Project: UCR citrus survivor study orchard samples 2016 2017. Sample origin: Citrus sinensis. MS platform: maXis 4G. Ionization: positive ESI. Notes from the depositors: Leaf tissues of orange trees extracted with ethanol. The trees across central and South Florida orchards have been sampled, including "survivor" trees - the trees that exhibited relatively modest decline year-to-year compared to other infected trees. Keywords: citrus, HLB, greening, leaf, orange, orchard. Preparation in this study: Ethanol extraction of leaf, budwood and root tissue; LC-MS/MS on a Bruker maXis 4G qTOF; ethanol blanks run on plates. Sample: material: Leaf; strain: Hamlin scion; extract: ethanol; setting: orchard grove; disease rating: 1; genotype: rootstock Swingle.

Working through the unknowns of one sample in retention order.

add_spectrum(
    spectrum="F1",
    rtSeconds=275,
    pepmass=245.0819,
    peakList=[(245.082, 100, "C14H13O4+ (precursor)"), (233.089, 1), (230.932, 1), (229.085, 1), (227.093, 1), (218.059, 1), (217.093, 3), (217.055, 2), (216.049, 1), (210.192, 1), (210.075, 1), (204.046, 1), (203.073, 2), (203.035, 11, "C11H7O4+ (loss of C3H6)"), (199.074, 1), (194.913, 1), (192.041, 3, "C10H8O4+•"), (191.033, 5, "C10H7O4+ (loss of C4H6)"), (189.096, 2), (189.055, 3, "C11H9O3+ (loss of C3H4O)"), (187.040, 1, "C11H7O3+ (loss of C3H6O)"), (177.092, 1), (175.077, 1), (175.039, 6, "C10H7O3+ (loss of C4H6O)"), (171.050, 1), (168.966, 1), (163.039, 4, "C9H7O3+ (loss of C5H6O)"), (161.063, 1), (159.041, 1), (155.083, 1), (147.044, 8, "C9H7O2+ (loss of C5H6O2)"), (133.067, 1), (131.046, 2), (131.024, 1), (127.056, 2), (123.080, 1)]
)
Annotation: C14H13O4+; most likely C14H12O4 as [M+H]+. No structure assigned. Likely class: Coumarins and derivatives. (p = 0.82)

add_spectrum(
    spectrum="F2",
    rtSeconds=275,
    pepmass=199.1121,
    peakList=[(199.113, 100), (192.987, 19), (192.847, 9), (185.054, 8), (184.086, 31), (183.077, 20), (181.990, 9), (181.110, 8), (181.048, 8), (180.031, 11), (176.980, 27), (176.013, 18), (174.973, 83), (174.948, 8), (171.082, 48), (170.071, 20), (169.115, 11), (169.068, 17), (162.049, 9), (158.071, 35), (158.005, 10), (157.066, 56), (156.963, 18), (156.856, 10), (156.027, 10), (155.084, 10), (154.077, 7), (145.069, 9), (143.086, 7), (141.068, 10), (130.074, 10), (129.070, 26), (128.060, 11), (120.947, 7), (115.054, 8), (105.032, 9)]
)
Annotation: Ion formula C14H15O+; adduct and structure open. This scan alone may not settle the call.

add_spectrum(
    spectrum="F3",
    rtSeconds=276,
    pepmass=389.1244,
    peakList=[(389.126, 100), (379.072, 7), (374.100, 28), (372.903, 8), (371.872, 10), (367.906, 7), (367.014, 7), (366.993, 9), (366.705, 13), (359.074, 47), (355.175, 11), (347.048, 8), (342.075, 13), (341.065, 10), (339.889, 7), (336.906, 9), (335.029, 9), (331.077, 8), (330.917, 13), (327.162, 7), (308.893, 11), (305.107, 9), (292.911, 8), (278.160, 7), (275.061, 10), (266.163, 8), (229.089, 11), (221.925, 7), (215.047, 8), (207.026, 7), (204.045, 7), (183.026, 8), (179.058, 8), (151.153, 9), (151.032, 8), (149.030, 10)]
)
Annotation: Ion formula probably C20H21O8+.

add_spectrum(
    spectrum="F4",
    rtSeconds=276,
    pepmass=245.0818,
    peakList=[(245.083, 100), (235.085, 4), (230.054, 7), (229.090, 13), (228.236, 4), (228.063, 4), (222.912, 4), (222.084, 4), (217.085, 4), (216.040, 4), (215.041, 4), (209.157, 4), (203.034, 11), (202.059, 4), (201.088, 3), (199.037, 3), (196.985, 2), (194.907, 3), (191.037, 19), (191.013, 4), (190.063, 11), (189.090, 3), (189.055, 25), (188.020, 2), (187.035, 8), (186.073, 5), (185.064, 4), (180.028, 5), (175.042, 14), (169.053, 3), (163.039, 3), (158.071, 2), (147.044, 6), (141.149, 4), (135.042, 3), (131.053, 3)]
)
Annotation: Neutral losses: CO to 217.085, C3H6 to 203.034.

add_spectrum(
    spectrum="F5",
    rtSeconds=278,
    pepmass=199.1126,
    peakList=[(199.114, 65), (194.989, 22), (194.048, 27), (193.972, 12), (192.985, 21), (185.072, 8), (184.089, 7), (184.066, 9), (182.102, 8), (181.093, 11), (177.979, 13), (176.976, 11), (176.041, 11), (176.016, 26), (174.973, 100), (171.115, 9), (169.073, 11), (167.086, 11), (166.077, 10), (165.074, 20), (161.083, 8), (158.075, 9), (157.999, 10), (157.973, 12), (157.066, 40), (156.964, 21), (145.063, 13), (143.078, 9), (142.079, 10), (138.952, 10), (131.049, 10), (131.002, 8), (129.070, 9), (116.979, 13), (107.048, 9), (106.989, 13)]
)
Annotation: Neutral losses: CH4O to 167.086. Small ions: 129.070 C10H9+.

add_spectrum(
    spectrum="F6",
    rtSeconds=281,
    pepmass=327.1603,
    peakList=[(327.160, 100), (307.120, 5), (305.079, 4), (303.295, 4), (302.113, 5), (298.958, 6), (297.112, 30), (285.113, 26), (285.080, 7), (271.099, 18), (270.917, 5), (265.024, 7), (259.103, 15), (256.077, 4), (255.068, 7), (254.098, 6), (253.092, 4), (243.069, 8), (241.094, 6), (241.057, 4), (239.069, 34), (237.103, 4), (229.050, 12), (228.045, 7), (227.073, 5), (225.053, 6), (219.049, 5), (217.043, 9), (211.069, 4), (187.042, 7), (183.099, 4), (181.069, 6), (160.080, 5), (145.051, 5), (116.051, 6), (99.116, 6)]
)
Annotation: C20H23O4+; most likely C20H22O4 as [M+H]+. No structure assigned.

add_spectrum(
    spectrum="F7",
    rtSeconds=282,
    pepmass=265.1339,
    peakList=[(265.135, 49, "C17H17N2O+ (precursor)"), (248.105, 11), (244.940, 2), (242.888, 3), (241.074, 2), (237.085, 2), (234.091, 2), (233.086, 6), (230.925, 3), (229.098, 3), (217.985, 2), (197.822, 3), (177.044, 5), (145.870, 2), (145.154, 2), (144.080, 100, "C10H10N+"), (143.072, 5), (141.089, 3), (132.080, 4, "C9H10N+"), (131.045, 3), (126.050, 2), (106.037, 2), (105.035, 20), (79.052, 2)]
)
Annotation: [M+H]+ of C17H16N2O; best candidate, uncertain: N-[2-(1H-indol-3-yl)ethyl]benzamide, O=C(NCCc1c[nH]c2ccccc12)c1ccccc1. Likely class: Indoles and derivatives. This scan alone may not settle the call. (p = 0.62).
Chance of each structure for C17H16N2O [M+H]+: N-[2-(1H-indol-3-yl)ethyl]benzamide, O=C(NCCc1c[nH]c2ccccc12)c1ccccc1 (0.62); 2-[2-(1H-indol-3-yl)ethyliminomethyl]phenol, Oc1ccccc1C=NCCc1c[nH]c2ccccc12 (0.04); something else (0.34)

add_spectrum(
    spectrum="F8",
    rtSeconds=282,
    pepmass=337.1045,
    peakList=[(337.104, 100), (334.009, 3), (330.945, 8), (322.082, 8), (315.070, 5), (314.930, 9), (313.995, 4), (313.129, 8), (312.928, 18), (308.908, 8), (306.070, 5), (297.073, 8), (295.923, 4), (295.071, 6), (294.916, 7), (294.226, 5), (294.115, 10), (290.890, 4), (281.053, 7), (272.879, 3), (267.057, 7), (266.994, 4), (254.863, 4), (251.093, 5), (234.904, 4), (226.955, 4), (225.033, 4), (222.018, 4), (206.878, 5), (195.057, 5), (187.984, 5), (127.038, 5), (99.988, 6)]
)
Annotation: Ion formula probably C18H18NaO5+. This ion alone may not settle the call.

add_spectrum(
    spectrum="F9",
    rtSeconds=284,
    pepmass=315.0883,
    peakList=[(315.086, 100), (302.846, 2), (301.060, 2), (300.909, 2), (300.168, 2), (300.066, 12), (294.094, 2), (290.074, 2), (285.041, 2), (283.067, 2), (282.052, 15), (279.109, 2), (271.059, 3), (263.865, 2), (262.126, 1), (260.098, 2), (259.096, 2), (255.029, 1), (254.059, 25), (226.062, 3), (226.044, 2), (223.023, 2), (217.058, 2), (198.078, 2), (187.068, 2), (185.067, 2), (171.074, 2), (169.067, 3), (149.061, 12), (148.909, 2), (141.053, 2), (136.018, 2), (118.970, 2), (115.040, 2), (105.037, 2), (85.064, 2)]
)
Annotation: C17H15O6+; most likely C17H14O6 as [M+H]+. No structure assigned.

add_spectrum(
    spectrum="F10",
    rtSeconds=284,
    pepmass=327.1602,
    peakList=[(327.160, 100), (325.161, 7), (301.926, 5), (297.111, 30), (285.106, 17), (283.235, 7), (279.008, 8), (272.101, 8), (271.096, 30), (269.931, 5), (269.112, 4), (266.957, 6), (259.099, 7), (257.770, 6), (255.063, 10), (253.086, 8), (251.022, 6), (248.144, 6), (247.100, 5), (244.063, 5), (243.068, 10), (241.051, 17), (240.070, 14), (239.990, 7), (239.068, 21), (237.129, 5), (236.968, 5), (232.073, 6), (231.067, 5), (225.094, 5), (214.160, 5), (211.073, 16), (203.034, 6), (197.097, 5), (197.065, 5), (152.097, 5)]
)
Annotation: C20H23O4+; most likely C20H22O4 as [M+H]+. No structure assigned.

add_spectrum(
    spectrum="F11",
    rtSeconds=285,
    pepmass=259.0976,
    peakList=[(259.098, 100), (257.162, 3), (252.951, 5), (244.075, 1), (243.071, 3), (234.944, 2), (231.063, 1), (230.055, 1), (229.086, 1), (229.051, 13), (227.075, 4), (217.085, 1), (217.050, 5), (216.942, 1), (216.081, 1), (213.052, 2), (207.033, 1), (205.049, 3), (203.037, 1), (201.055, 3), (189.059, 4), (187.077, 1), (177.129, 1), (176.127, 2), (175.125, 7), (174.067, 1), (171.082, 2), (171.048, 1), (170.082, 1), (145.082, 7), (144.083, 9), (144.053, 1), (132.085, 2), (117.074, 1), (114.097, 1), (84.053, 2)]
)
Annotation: C15H15O4+; most likely C15H14O4 as [M+H]+. No structure assigned.

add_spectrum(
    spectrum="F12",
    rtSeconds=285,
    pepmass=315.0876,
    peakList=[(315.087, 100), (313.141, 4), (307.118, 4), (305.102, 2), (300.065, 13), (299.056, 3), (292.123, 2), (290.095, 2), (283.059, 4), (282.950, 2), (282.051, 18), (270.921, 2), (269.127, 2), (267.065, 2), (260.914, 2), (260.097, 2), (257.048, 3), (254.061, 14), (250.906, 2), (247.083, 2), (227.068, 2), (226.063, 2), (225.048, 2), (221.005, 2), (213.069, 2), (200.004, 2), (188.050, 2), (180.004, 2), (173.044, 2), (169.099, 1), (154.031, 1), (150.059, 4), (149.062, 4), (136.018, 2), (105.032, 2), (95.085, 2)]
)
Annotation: C17H15O6+; most likely C17H14O6 as [M+H]+. No structure assigned.

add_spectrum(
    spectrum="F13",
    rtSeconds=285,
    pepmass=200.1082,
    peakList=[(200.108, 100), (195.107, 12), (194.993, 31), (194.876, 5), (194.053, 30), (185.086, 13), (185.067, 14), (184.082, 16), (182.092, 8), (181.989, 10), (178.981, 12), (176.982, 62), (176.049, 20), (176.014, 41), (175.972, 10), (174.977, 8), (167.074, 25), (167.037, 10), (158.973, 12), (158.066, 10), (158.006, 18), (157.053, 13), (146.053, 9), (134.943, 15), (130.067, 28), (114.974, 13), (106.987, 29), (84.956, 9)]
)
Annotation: Ion formula probably C13H14NO+. This scan alone may not settle the call. Some main peaks are unassigned, so the spectrum may be mixed.

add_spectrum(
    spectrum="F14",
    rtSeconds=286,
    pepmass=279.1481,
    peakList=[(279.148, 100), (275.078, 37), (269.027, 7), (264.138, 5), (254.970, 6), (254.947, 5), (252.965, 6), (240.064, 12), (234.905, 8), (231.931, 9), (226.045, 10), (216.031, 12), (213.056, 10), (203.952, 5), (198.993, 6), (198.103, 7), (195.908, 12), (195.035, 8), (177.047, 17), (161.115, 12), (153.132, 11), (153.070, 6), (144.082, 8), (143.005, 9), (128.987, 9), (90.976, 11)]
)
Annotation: Ion formula probably C18H19N2O+. This scan alone may not settle the call. Some main peaks are unassigned, so the spectrum may be mixed.

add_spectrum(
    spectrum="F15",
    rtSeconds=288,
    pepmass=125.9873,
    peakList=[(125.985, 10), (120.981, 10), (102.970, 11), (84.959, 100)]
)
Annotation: Likely calcium adduct ion: CaC3H4NO2+. (p = 0.65)

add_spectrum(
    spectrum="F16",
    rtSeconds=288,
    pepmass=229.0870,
    peakList=[(229.087, 100, "C14H13O3+ (precursor)"), (220.060, 1), (214.064, 3), (213.054, 3, "C13H9O3+ (loss of CH4)"), (211.079, 1), (209.976, 1), (208.071, 1), (201.096, 1), (201.054, 2, "C12H9O3+ (loss of C2H4)"), (199.047, 1), (189.051, 2), (187.117, 1), (187.077, 3), (187.039, 5, "C11H7O3+ (loss of C3H6)"), (186.065, 1), (176.046, 2, "C10H8O3+•"), (175.039, 12, "C10H7O3+ (loss of C4H6)"), (173.094, 1), (173.060, 2, "C11H9O2+ (loss of C3H4O)"), (171.043, 1), (163.039, 1, "C9H7O3+ (loss of C5H6)"), (159.045, 3), (158.074, 1), (156.944, 1), (155.086, 1, "C12H11+ (loss of C2H2O3)"), (147.047, 1), (145.099, 1), (133.066, 1), (132.055, 1), (131.051, 1), (128.060, 1)]
)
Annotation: C14H13O3+; most likely C14H12O3 as [M+H]+. No structure assigned. Likely class: Coumarins and derivatives. This scan alone may not settle the call. (p = 0.80).
Chance of each structure for C14H12O3 [M+H]+: Seselin, CC1(C)C=Cc2c(ccc3ccc(=O)oc23)O1 (0.08); angenomalin, C=C(C)C1Cc2c(ccc3ccc(=O)oc23)O1 (0.07); something else (0.85)
